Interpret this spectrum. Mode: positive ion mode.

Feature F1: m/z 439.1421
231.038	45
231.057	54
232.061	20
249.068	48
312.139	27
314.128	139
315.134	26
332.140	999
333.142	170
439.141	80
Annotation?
Ranked ion formulas (unconfirmed): C22H23N4O4S+ (score 0.12, explains 96%). It comes off at 2.5 min.

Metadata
Source given for the study: animalia
Instrument: maXis
Preparation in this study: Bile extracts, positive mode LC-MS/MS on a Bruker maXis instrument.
Method: positive mode LC-MS/MS, maXis
Material: bile
Dataset: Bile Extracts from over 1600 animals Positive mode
Tags: Bile Acids, Animals, Bile Salts
